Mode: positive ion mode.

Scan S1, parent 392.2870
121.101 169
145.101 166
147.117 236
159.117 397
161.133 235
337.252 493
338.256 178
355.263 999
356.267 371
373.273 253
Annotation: Tentative composition C24H39O4+. Likely class: Steroids and steroid derivatives. The selected precursor is its M+1 isotope peak. Confidence 0.89. Eluted at 236 s.

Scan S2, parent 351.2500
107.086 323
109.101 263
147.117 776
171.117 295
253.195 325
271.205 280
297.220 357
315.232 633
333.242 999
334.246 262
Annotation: Small ions: 147.117 C11H15+, 109.101 C8H13+, 107.086 C8H11+. Formula candidates: C19H36NaO4+, score 0.20. Eluted at 235 s.

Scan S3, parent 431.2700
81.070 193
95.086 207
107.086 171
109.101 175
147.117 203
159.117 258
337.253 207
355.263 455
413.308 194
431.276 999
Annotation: Small ions: 159.117 C12H15+, 147.117 C11H15+, 109.101 C8H13+, 107.086 C8H11+, 95.086 C7H11+, 81.070 C6H9+. Formula candidates: C28H35N2O2+, score 0.26. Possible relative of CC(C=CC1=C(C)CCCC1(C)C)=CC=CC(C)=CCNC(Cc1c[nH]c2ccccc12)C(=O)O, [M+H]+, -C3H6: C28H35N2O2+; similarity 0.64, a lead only. Eluted at 235 s.

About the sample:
Sample origin: Rattus norvegicus
Mass spectrometer: Q Exactive
Material: feces
Dataset: ONR RatStudy
Accession: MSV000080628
